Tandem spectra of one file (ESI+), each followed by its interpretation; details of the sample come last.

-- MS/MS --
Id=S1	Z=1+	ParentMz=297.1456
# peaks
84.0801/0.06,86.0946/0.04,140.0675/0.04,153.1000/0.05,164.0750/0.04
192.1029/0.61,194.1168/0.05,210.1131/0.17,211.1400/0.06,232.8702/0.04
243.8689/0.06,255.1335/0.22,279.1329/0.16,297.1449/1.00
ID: Ion C14H21N2O5+, likely [M+H]+ of C14H20N2O5; structure open. Class: Carboxylic acids and derivatives. Estimated probability 0.82. It comes off at 270 s.
Ranked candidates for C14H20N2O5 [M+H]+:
  CC(=O)NC(CCCCn1cc(O)c(=O)cc1C)C(=O)O (in silico) 0.10
  CC(=O)NC(CCCCn1ccc(=O)c(O)c1C)C(=O)O (in silico) 0.05
  CC(=O)NC(CCCCNCC(=O)c1ccco1)C(=O)O (in silico) 0.03
  something else 0.82
Assigned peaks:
  m/z 84.0801 C5H10N+
  m/z 192.1029 C11H14NO2+
  m/z 194.1168 C11H16NO2+
  m/z 210.1131 C11H16NO3+ (C3H5NO2 lost)
  m/z 255.1335 C12H19N2O4+ (C2H2O lost)
  m/z 279.1329 C14H19N2O4+ (H2O lost)
  m/z 297.1449 C14H21N2O5+ (precursor)

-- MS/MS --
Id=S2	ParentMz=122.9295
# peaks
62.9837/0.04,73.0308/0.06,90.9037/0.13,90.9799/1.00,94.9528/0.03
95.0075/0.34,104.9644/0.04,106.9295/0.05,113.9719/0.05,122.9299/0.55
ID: Reads as inorganic or metal-containing ion. Estimated probability 0.80. It comes off at 299 s.

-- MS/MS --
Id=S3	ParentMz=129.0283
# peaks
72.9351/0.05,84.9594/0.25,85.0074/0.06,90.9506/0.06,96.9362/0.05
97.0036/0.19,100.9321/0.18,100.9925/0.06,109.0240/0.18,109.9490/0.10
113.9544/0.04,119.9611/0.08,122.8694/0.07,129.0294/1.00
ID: Reads as inorganic or metal-containing ion. A better scan would help confirm this. Estimated probability 0.77. It comes off at 345 s.

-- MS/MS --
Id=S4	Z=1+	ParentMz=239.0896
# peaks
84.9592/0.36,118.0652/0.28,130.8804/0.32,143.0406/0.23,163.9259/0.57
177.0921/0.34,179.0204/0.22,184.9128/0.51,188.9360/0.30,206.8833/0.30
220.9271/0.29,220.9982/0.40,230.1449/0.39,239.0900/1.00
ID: No formula scored well. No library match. It comes off at 351 s.

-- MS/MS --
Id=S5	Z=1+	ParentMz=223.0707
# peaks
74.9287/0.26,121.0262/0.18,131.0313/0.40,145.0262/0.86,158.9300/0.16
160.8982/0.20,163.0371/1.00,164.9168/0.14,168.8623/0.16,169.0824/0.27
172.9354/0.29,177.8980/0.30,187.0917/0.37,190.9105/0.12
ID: No formula scored well. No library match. It comes off at 225 s.

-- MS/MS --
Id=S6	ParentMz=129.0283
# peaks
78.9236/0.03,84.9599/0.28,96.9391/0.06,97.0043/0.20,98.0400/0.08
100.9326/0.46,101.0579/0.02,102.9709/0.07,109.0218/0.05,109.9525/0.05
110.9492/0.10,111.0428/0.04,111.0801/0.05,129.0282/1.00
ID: Reads as inorganic or metal-containing ion. A better scan would help confirm this. Estimated probability 0.73. It comes off at 310 s.

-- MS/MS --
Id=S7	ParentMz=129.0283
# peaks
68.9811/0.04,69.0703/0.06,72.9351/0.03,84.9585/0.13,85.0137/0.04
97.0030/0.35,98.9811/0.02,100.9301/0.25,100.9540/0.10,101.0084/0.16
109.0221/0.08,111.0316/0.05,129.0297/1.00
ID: Reads as inorganic or metal-containing ion. A better scan would help confirm this. Estimated probability 0.76. It comes off at 235 s.

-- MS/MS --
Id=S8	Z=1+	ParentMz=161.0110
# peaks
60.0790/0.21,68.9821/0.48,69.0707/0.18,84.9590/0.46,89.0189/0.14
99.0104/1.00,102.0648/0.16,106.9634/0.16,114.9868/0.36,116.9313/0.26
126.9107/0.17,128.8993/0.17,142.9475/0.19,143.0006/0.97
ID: Neutral losses: H2O to 143.0006. No formula scored well. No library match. It comes off at 191 s.

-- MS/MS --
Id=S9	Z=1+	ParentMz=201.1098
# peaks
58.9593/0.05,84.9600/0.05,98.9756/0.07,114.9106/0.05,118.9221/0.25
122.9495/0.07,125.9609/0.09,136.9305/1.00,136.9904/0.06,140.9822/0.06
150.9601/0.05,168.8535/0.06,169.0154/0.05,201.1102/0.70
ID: Reads as inorganic or metal-containing ion. Estimated probability 0.80. It comes off at 341 s.

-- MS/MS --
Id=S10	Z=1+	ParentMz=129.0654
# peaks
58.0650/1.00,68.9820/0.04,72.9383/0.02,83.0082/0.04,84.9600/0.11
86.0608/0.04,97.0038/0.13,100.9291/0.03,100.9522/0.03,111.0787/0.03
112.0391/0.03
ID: Ion C5H9N2O2+, likely [M+H]+ of C5H8N2O2; structure open. Estimated probability 0.78. It comes off at 205 s.
Ranked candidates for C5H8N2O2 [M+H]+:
  5,5-Dimethylhydantoin, CC1(C)NC(=O)NC1=O 0.23
  4-ethyl-5-hydroxy-1,3-dihydroimidazol-2-one, CCc1[nH]c(=O)[nH]c1O 0.07
  something else 0.70
Assigned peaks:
  m/z 58.0650 C3H8N+ (C2HNO2 lost)

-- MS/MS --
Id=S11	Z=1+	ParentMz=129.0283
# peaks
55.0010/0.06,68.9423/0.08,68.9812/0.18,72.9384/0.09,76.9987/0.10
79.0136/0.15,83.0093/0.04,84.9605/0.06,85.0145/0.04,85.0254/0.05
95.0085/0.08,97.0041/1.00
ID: Reads as inorganic or metal-containing ion. A better scan would help confirm this. Estimated probability 0.64. It comes off at 414 s.

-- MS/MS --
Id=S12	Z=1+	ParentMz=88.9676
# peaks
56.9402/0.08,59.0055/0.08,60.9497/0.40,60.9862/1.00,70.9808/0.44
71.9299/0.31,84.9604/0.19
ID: Reads as inorganic or metal-containing ion. Estimated probability 0.80. It comes off at 268 s.

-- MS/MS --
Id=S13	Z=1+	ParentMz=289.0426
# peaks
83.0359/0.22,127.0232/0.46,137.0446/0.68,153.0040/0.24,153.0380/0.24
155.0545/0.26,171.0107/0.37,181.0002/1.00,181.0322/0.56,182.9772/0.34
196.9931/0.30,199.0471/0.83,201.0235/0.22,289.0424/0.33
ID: Formula candidates: C8H9N4O8+ (score 0.19, explains 83%). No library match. It comes off at 334 s.

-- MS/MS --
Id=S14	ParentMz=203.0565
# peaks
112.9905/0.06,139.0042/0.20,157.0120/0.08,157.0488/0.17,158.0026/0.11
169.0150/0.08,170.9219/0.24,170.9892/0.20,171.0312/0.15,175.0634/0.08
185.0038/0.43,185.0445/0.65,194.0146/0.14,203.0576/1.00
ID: Neutral losses: H2O to 185.0445, CH4O to 171.0312. No formula scored well. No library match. It comes off at 334 s.

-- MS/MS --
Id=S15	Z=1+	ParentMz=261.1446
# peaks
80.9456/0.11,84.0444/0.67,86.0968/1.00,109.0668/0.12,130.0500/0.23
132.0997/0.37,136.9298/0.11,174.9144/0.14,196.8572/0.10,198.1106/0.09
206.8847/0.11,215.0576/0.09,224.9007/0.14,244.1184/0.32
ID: Neutral losses: NH3 to 244.1184. No formula scored well. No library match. It comes off at 357 s.

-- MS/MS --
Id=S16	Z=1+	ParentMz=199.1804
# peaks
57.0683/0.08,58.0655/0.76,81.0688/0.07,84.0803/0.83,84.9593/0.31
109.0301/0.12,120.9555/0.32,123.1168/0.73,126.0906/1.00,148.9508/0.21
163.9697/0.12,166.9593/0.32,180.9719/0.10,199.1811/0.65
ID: Tentatively N-(2,2,6,6-tetramethylpiperidin-4-yl)acetamide, CC(=O)NC1CC(C)(C)NC(C)(C)C1 (C11H22N2O, [M+H]+). Class: Piperidines. Estimated probability 0.53. It comes off at 199 s.
Ranked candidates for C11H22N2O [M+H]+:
  N-(2,2,6,6-tetramethylpiperidin-4-yl)acetamide, CC(=O)NC1CC(C)(C)NC(C)(C)C1 0.53
  something else 0.47
Assigned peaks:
  m/z 58.0655 C3H8N+
  m/z 84.0803 C5H10N+
  m/z 123.1168 C9H15+ (C2H8N2O lost)
  m/z 126.0906 C7H12NO+ (C4H11N lost)
  m/z 199.1811 C11H23N2O+ (precursor)

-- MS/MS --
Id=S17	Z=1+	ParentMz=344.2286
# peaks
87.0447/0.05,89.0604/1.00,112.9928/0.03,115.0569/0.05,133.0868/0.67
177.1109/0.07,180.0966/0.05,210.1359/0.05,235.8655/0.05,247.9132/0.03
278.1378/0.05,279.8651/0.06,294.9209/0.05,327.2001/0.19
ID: Tentatively heptaethylene glycol, OCCOCCOCCOCCOCCOCCOCCO (C14H30O8, [M+NH4]+). Another ion of the same compound would help confirm this. Estimated probability 0.53. It comes off at 418 s.
Assigned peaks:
  m/z 87.0447 C4H7O2+
  m/z 89.0604 C4H9O2+
  m/z 133.0868 C6H13O3+
  m/z 327.2001 C14H31O8+ (NH3 lost)

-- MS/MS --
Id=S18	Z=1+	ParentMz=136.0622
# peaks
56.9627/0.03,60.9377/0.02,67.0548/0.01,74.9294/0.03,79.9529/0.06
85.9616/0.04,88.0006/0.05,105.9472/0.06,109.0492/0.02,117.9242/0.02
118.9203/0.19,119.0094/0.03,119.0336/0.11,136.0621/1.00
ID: The ion is C5H6N5+. It comes off at 201 s.

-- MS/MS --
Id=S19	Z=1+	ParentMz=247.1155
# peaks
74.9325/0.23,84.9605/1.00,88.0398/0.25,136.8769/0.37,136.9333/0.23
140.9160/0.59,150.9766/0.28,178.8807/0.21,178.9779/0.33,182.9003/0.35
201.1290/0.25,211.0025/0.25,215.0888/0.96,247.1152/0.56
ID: Neutral losses: CH4O to 215.0888. No formula scored well. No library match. It comes off at 267 s.

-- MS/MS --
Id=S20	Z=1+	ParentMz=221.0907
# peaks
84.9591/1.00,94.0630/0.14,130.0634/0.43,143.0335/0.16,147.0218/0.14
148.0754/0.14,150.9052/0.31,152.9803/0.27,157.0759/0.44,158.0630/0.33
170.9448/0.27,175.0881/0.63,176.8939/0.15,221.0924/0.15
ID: Tentative composition C9H14N2NaO3+. Another ion of the same compound would help confirm this. Much of the strong signal is not assigned to this ion. It comes off at 263 s.

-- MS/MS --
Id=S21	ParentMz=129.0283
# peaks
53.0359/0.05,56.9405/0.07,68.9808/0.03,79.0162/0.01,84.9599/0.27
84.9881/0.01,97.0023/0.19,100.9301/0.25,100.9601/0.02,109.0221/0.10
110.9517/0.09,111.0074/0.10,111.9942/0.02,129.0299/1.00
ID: Reads as inorganic or metal-containing ion. Estimated probability 0.80. It comes off at 203 s.

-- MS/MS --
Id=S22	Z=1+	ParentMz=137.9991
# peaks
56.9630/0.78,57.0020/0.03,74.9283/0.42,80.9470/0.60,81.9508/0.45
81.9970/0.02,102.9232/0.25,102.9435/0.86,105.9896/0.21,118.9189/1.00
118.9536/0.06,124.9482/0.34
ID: Tentative composition C4H5NNaOS+. Another ion of the same compound would help confirm this. Much of the strong signal is not assigned to this ion. It comes off at 233 s.

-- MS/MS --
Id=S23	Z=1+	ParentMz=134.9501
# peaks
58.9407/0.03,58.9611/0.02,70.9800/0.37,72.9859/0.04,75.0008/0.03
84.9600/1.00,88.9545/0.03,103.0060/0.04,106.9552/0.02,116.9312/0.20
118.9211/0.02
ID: Reads as inorganic or metal-containing ion. Estimated probability 0.80. It comes off at 379 s.

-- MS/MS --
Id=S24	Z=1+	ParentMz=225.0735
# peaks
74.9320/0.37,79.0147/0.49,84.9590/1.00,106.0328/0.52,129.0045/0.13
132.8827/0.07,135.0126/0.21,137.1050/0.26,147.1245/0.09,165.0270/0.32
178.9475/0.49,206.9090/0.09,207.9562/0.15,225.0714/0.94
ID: Neutral losses: C6H10O4 to 79.0147. No formula scored well. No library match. It comes off at 259 s.

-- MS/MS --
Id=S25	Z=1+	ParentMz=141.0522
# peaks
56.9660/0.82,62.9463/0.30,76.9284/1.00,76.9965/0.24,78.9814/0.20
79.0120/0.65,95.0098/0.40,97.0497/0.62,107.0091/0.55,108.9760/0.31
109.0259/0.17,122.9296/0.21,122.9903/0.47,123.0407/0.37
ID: Neutral losses: H2O to 123.0407, CH4O to 109.0259, C2H6O to 95.0098. No formula scored well. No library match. It comes off at 274 s.

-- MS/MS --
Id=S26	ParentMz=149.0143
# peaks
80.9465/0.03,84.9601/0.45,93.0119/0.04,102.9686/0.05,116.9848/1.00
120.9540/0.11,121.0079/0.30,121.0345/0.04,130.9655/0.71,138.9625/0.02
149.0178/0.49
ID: Reads as inorganic or metal-containing ion. Estimated probability 0.80. It comes off at 192 s.

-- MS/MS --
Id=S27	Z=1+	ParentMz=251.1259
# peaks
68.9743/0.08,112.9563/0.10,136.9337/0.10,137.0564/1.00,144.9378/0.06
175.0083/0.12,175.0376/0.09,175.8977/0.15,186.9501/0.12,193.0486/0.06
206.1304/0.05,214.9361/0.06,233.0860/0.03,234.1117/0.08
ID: Tentative composition C12H20NaO4+. A better scan would help confirm this. Estimated probability 0.77. It comes off at 365 s.
Assigned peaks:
  m/z 137.0564 C6H10NaO2+
  m/z 193.0486 C8H10NaO4+ (C4H10 lost)

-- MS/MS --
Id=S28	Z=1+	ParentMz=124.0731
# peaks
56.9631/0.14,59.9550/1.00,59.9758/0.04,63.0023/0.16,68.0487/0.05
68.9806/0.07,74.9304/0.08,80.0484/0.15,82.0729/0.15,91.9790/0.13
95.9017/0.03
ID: Tentative composition C5H11NNaO+. Another ion of the same compound would help confirm this. Much of the strong signal is not assigned to this ion. It comes off at 350 s.

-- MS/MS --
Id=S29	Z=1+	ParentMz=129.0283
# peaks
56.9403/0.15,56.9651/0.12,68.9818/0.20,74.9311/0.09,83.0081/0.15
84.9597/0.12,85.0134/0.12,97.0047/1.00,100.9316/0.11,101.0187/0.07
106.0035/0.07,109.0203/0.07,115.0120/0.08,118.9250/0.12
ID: Reads as inorganic or metal-containing ion. A better scan would help confirm this. Estimated probability 0.77. It comes off at 382 s.

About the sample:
Organism or sample type: Mus musculus
Mass spectrometer: 6545 Q-TOF LC/MS
Preparation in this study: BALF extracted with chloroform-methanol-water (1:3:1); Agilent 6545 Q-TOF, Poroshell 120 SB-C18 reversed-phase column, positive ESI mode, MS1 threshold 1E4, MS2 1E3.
Treatment: ARDS, sham treatment
Latitude and longitude as deposited: 40.00 N, 83.02 W
Extract: chloroform-methanol-water (1:3:1)
Health: ARDS
Material: bronchoalveolar lavage fluid
Study: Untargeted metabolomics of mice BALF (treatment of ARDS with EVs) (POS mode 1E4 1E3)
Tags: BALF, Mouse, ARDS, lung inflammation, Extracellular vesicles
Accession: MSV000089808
